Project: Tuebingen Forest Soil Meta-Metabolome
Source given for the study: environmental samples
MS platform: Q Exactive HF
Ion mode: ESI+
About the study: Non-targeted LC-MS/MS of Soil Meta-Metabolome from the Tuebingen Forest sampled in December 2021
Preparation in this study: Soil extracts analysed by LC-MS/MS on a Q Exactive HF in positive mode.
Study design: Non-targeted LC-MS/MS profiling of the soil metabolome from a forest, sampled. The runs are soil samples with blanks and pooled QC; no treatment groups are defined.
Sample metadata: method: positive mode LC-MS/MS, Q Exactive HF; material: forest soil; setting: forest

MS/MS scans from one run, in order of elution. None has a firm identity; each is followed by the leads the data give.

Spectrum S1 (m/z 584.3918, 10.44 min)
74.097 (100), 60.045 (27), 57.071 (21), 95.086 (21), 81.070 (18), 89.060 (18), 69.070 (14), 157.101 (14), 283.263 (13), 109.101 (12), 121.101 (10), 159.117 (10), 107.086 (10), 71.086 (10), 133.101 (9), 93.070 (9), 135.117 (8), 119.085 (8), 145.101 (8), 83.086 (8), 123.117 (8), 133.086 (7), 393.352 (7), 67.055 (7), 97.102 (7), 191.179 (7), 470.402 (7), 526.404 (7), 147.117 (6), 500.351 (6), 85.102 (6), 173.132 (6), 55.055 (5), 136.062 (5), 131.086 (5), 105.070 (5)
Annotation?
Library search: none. No confident formula. Low-mass fragments fit 119.085 C9H11+, 109.101 C8H13+, 107.086 C8H11+, 105.070 C8H9+, 97.102 C7H13+, 95.086 C7H11+, 93.070 C7H9+, 89.060 C4H9O2+, 85.102 C6H13+, 83.086 C6H11+, 81.070 C6H9+.

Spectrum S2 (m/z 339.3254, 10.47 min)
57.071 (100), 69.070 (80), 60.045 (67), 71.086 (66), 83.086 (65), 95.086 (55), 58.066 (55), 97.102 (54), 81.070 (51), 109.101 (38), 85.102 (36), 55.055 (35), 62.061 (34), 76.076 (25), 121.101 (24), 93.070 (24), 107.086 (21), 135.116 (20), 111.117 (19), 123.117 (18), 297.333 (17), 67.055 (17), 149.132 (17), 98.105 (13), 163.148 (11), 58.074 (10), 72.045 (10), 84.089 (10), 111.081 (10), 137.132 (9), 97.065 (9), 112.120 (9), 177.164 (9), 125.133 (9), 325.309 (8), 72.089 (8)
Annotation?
[M+H-H2O]+ of C22H44O3; a weak lead is 8-hydroxydocosanoic acid, CCCCCCCCCCCCCCC(O)CCCCCCC(=O)O or something close to it. Confidence 0.51.
Peak assignments: 177.164 = C13H21+; 163.148 = C12H19+; 149.132 = C11H17+; 137.132 = C10H17+; 125.133 = C9H17+; 111.117 = C8H15+; 111.081 = C7H11O+; 109.101 = C8H13+; 107.086 = C8H11+; 97.102 = C7H13+; 97.065 = C6H9O+; 95.086 = C7H11+; 93.070 = C7H9+; 85.102 = C6H13+; 83.086 = C6H11+; 81.070 = C6H9+; 71.086 = C5H11+; 69.070 = C5H9+; 67.055 = C5H7+; 57.071 = C4H9+; 55.055 = C4H7+

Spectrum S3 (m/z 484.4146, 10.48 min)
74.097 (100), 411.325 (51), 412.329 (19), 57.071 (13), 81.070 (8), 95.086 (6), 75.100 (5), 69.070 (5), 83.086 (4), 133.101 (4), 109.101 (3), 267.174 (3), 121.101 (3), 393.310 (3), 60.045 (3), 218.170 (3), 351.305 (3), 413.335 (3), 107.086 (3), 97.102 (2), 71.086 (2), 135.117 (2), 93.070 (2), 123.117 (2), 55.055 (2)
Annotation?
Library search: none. No confident formula. Low-mass fragments fit 95.086 C7H11+, 81.070 C6H9+.

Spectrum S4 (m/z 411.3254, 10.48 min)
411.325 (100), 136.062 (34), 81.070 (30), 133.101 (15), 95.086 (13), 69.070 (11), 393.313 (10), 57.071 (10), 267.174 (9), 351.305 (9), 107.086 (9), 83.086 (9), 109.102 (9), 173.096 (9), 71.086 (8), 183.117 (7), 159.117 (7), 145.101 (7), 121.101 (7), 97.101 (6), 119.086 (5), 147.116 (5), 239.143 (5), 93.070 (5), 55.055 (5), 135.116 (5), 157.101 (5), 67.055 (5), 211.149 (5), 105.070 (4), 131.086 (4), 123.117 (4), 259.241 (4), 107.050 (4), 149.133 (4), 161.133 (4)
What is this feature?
Ion formula C28H43O2+; adduct and structure open. Confidence 1.00.
Peak assignments: 411.325 = C28H43O2+ (precursor); 351.305 = C26H39+ loss of C2H4O2; 267.174 = C19H23O+; 239.143 = C17H19O+; 211.149 = C16H19+; 183.117 = C14H15+; 173.096 = C12H13O+; 161.133 = C12H17+; 149.133 = C11H17+; 119.086 = C9H11+; 109.102 = C8H13+; 107.086 = C8H11+; 107.050 = C7H7O+; 105.070 = C8H9+; 97.101 = C7H13+; 95.086 = C7H11+; 93.070 = C7H9+; 83.086 = C6H11+; 81.070 = C6H9+; 71.086 = C5H11+; 69.070 = C5H9+; 67.055 = C5H7+; 57.071 = C4H9+; 55.055 = C4H7+

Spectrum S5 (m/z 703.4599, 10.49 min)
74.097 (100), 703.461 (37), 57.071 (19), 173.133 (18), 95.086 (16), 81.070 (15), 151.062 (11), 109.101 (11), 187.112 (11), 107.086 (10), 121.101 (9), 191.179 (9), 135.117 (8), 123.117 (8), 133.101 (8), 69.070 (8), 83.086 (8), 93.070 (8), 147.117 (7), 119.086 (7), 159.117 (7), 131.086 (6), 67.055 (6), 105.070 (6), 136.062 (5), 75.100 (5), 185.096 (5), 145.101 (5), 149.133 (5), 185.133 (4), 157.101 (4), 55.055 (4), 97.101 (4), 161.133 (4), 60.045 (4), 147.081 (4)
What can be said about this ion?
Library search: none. No confident formula. Low-mass fragments fit 151.062 C6H7N4O+, 119.086 C9H11+, 109.101 C8H13+, 107.086 C8H11+, 105.070 C8H9+, 95.086 C7H11+, 93.070 C7H9+, 83.086 C6H11+, 69.070 C5H9+.

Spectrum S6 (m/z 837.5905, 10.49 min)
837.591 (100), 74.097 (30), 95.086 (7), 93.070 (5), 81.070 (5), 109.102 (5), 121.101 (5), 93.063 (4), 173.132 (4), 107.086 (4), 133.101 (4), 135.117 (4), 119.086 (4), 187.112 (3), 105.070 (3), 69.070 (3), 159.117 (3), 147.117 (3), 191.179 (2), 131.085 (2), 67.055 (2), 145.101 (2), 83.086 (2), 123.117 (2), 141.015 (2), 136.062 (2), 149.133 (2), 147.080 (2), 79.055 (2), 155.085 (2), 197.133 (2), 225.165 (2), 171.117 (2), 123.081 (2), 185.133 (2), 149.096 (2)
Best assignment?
Likely formula C42H86O14 ([M+Na]+, ion C42H86NaO14+). Another ion of the same compound would help confirm this. Confidence 0.83.
Peak assignments: 837.591 = C42H86NaO14+ (precursor); 225.165 = C17H21+; 197.133 = C15H17+; 191.179 = C14H23+; 187.112 = C13H15O+; 185.133 = C14H17+; 155.085 = C12H11+; 149.133 = C11H17+; 149.096 = C10H13O+; 147.080 = C10H11O+; 123.081 = C8H11O+; 119.086 = C9H11+; 109.102 = C8H13+; 107.086 = C8H11+; 105.070 = C8H9+; 95.086 = C7H11+; 93.070 = C7H9+; 83.086 = C6H11+; 81.070 = C6H9+; 79.055 = C6H7+; 69.070 = C5H9+; 67.055 = C5H7+

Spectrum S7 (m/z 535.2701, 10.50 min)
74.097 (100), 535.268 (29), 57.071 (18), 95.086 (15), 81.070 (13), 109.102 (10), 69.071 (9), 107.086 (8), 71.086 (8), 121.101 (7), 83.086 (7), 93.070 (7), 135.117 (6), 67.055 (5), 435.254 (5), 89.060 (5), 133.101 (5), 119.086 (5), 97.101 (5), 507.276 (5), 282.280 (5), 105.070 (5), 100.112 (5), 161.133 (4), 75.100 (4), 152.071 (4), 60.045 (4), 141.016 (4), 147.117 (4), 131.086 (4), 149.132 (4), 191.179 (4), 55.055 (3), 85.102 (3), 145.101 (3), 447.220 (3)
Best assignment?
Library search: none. No confident formula. Low-mass fragments fit 119.086 C9H11+, 109.102 C8H13+, 107.086 C8H11+, 95.086 C7H11+, 93.070 C7H9+, 89.060 C4H9O2+, 83.086 C6H11+, 81.070 C6H9+.

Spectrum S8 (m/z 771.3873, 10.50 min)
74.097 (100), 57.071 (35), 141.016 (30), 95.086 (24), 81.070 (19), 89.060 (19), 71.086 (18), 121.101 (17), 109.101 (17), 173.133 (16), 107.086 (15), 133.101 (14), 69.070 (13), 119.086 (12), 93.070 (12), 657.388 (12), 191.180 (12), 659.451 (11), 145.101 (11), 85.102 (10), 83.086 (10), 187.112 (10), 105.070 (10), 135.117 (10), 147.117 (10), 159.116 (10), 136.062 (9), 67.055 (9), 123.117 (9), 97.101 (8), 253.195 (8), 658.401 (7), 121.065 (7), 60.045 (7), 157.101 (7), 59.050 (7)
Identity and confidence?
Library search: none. No confident formula. Low-mass fragments fit 121.065 C8H9O+, 119.086 C9H11+, 109.101 C8H13+, 107.086 C8H11+, 105.070 C8H9+, 97.101 C7H13+, 95.086 C7H11+, 93.070 C7H9+, 89.060 C4H9O2+, 85.102 C6H13+, 83.086 C6H11+, 74.097 C4H12N+.

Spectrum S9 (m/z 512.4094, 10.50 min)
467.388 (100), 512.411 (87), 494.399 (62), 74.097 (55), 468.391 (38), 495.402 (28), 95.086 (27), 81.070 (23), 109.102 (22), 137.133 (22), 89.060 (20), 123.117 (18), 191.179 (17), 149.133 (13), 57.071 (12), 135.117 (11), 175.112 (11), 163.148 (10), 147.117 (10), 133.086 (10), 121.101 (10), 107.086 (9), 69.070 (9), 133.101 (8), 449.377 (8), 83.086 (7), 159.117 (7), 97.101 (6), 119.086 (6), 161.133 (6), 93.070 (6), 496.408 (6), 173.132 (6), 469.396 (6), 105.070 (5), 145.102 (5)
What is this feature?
Best ion formula, uncertain: C33H54NO3+. Confidence 0.88.
Peak assignments: 512.411 = C33H54NO3+ (precursor); 494.399 = C33H52NO2+ loss of H2O; 467.388 = C32H51O2+ loss of CH3NO; 191.179 = C14H23+; 175.112 = C12H15O+; 163.148 = C12H19+; 161.133 = C12H17+; 149.133 = C11H17+; 137.133 = C10H17+; 119.086 = C9H11+; 109.102 = C8H13+; 107.086 = C8H11+; 105.070 = C8H9+; 97.101 = C7H13+; 95.086 = C7H11+; 93.070 = C7H9+; 83.086 = C6H11+; 81.070 = C6H9+; 74.097 = C4H12N+; 69.070 = C5H9+; 57.071 = C4H9+

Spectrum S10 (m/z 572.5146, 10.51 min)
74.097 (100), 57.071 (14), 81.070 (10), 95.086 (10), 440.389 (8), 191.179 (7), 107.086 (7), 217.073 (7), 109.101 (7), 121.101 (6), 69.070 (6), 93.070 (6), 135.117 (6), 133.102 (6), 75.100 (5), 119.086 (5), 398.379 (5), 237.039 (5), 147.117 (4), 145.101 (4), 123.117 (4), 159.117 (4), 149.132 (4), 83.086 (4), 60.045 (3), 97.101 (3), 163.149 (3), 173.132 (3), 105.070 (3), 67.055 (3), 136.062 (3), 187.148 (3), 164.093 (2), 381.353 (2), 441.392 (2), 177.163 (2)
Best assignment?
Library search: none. Ranked ion formulas (unconfirmed): C36H66N3O2+, score 0.13. Low-mass fragments fit 109.101 C8H13+, 107.086 C8H11+, 95.086 C7H11+, 93.070 C7H9+, 81.070 C6H9+, 74.097 C4H12N+, 69.070 C5H9+.

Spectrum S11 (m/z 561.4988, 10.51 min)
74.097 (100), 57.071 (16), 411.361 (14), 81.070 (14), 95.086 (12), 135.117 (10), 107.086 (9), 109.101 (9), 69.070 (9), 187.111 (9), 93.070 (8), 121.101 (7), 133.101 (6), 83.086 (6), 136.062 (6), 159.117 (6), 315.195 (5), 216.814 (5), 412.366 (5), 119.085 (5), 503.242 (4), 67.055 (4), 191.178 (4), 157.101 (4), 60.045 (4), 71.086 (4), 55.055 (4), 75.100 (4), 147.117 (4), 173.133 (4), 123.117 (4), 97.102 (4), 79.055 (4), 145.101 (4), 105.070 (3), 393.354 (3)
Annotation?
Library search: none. Ranked ion formulas (unconfirmed): C35H65N2O3+, score 0.63. If right, neutral C35H64N2O3, [M+H]+. If C35H65N2O3+: peaks explained: 187.111 C13H15O+, 119.085 C9H11+, 109.101 C8H13+, 107.086 C8H11+, 95.086 C7H11+, 93.070 C7H9+, 83.086 C6H11+, 81.070 C6H9+, 74.097 C4H12N+, 69.070 C5H9+, 67.055 C5H7+, 60.045 C2H6NO+, 57.071 C4H9+.

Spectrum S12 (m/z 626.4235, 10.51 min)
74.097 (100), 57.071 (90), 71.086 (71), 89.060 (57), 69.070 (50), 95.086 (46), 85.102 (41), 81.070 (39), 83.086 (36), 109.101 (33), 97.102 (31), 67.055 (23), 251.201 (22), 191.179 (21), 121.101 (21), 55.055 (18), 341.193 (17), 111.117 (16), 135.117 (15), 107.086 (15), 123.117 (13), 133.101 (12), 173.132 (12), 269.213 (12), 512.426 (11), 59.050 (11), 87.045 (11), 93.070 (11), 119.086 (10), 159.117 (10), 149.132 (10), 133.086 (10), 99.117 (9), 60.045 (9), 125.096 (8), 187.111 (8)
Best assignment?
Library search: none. No confident formula. Low-mass fragments fit 125.096 C8H13O+, 119.086 C9H11+, 111.117 C8H15+, 109.101 C8H13+, 107.086 C8H11+, 99.117 C7H15+, 97.102 C7H13+, 95.086 C7H11+, 93.070 C7H9+, 89.060 C4H9O2+, 87.045 C4H7O2+, 85.102 C6H13+, 83.086 C6H11+, 81.070 C6H9+, 74.097 C4H12N+.

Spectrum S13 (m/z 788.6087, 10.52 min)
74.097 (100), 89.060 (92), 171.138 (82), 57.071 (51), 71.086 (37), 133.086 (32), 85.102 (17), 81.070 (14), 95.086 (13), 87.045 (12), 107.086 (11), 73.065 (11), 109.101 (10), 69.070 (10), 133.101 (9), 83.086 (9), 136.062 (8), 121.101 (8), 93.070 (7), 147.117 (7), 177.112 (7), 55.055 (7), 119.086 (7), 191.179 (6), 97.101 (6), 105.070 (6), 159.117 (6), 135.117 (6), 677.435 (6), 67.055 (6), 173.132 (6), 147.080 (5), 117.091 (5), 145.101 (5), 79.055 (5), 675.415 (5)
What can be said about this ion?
Best ion formula, uncertain: C40H86NO13+. Another ion of the same compound would help confirm this. Confidence 0.62.
Peak assignments: 191.179 = C14H23+; 177.112 = C8H17O4+; 171.138 = C10H19O2+; 147.080 = C10H11O+; 119.086 = C9H11+; 117.091 = C6H13O2+; 109.101 = C8H13+; 107.086 = C8H11+; 105.070 = C8H9+; 97.101 = C7H13+; 95.086 = C7H11+; 93.070 = C7H9+; 89.060 = C4H9O2+; 87.045 = C4H7O2+; 85.102 = C6H13+; 83.086 = C6H11+; 81.070 = C6H9+; 79.055 = C6H7+; 74.097 = C4H12N+; 73.065 = C4H9O+; 71.086 = C5H11+; 69.070 = C5H9+; 67.055 = C5H7+; 57.071 = C4H9+; 55.055 = C4H7+

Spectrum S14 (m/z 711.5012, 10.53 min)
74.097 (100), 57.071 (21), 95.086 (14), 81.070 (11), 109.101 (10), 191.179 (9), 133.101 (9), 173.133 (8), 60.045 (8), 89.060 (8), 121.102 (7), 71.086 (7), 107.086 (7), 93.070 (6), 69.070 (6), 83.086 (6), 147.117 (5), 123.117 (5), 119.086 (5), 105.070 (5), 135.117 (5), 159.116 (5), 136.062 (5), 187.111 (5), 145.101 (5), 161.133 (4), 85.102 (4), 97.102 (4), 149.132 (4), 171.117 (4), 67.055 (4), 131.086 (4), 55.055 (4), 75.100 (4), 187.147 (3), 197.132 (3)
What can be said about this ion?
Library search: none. No confident formula. Low-mass fragments fit 119.086 C9H11+, 109.101 C8H13+, 107.086 C8H11+, 105.070 C8H9+, 95.086 C7H11+, 93.070 C7H9+, 89.060 C4H9O2+, 81.070 C6H9+, 74.097 C4H12N+, 71.086 C5H11+.

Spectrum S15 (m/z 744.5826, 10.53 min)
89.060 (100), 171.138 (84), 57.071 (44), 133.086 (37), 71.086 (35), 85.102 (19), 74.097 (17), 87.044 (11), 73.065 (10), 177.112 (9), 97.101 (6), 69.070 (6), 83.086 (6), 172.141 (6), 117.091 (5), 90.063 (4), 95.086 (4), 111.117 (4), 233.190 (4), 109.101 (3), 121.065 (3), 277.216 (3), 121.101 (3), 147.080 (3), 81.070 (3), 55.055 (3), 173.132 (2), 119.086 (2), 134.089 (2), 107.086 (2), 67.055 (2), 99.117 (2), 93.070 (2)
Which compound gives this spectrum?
[M+NH4]+ of C38H78O12; a weak lead is CCCCCCCCCCCCCCCCOCCOCCOCCOCCOCCOCCOCCOCCOCCOCCOCCO or something close to it. Likely class: Organooxygen compounds. Confidence 0.52.
Structure candidates for C38H78O12 [M+NH4]+, most likely first: CCCCCCCCCCCCCCCCOCCOCCOCCOCCOCCOCCOCCOCCOCCOCCOCCO, p=0.44; something else, p=0.56
Peak assignments: 177.112 = C8H17O4+; 171.138 = C10H19O2+; 117.091 = C6H13O2+; 97.101 = C7H13+; 95.086 = C7H11+; 89.060 = C4H9O2+; 87.044 = C4H7O2+; 85.102 = C6H13+; 83.086 = C6H11+; 73.065 = C4H9O+; 71.086 = C5H11+; 69.070 = C5H9+; 57.071 = C4H9+

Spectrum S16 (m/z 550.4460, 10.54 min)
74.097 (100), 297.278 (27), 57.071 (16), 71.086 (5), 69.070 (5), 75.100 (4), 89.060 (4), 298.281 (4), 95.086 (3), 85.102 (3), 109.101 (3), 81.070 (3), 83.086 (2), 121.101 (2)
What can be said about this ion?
Best ion formula, uncertain: C33H60NO5+. Confidence 0.51.
Peak assignments: 297.278 = C19H37O2+; 74.097 = C4H12N+; 71.086 = C5H11+; 69.070 = C5H9+; 57.071 = C4H9+
